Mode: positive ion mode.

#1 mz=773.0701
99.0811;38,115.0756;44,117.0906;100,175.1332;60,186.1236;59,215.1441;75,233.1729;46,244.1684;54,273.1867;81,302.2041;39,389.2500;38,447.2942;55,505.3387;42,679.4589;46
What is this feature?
By mass alone: 115.0756 C6H11O2+, 99.0811 C6H11O+. Observed at 8.6 min.

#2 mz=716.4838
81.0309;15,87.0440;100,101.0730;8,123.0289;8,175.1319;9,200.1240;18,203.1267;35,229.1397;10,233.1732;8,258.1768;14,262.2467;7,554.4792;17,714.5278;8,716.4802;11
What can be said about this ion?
By mass alone: 87.0440 C4H7O2+. Observed at 8.6 min.

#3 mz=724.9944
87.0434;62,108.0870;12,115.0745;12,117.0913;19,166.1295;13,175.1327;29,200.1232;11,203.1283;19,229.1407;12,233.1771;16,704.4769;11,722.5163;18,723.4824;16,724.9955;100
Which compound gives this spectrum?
By mass alone: 117.0913 C6H13O2+, 87.0434 C4H7O2+. Observed at 8.6 min.

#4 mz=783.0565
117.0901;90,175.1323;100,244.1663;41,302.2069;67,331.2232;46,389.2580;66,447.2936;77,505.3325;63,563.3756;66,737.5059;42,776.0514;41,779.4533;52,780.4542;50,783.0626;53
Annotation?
Unassigned. Observed at 8.6 min.

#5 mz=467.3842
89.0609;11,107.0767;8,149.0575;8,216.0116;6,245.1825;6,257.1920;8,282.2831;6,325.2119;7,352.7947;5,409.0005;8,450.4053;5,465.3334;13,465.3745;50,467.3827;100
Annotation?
Tentative composition C30H52NaO2+. A better scan would help confirm this. Observed at 8.6 min.

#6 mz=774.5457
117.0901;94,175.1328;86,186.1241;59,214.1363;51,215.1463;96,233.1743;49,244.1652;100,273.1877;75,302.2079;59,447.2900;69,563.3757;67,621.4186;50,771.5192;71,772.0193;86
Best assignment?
No annotation. Observed at 8.6 min.

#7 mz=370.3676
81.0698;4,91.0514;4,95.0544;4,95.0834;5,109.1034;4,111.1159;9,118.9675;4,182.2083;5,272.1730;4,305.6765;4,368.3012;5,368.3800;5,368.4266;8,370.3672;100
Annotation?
Tentative composition C23H48NO2+. Observed at 8.7 min.

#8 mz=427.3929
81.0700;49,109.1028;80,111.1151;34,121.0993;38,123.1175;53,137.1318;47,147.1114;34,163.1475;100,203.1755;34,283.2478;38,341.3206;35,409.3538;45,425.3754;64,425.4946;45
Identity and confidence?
Ion formula C30H51O+; adduct and structure open. Observed at 8.7 min.

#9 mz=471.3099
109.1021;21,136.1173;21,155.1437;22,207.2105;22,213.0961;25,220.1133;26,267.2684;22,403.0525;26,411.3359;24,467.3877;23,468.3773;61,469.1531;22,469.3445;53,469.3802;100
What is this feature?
By mass alone: 155.1437 C10H19O+. Observed at 8.7 min.

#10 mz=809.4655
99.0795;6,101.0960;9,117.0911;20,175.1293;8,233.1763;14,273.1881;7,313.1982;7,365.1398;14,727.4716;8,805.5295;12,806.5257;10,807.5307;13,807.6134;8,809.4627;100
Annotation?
Tentative composition C43H69O14+. A better scan would help confirm this. Observed at 8.7 min.

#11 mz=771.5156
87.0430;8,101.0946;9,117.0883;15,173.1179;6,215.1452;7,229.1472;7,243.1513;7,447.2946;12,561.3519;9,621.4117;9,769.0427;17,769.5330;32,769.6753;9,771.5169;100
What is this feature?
By mass alone: 173.1179 C9H17O3+, 87.0430 C4H7O2+. Observed at 8.7 min.

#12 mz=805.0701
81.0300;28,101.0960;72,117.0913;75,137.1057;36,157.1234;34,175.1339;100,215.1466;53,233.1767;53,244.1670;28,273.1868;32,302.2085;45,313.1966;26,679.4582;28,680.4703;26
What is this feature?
By mass alone: 117.0913 C6H13O2+, 101.0960 C6H13O+. Observed at 8.7 min.

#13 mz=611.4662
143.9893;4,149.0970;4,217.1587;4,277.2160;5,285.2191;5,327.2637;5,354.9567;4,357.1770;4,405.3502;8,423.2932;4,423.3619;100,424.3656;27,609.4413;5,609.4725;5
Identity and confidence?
Likely formula C39H62O5 ([M+H]+, ion C39H63O5+). Class: Prenol lipids. A better scan would help confirm this. Observed at 8.7 min.
Peaks:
423.3619 C30H47O+
405.3502 C30H45+
277.2160 C18H29O2+
217.1587 C15H21O+

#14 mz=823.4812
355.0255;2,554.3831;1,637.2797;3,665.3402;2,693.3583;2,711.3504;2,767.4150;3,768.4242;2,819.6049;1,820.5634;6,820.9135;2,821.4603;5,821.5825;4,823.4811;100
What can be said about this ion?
Tentative composition C42H72NaO14+. A better scan would help confirm this. Observed at 8.7 min.

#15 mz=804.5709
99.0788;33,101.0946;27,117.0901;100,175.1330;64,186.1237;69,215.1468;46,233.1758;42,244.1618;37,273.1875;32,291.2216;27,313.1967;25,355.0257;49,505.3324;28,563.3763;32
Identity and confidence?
No confident match or formula. Observed at 8.7 min.

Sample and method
Sample origin: Homo sapiens
Instrument: maXis
Preparation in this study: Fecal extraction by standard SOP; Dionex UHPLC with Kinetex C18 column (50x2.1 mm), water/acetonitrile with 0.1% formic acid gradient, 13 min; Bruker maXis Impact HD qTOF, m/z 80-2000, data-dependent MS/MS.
Sample metadata: material: feces
Dataset: Danone fermentation study
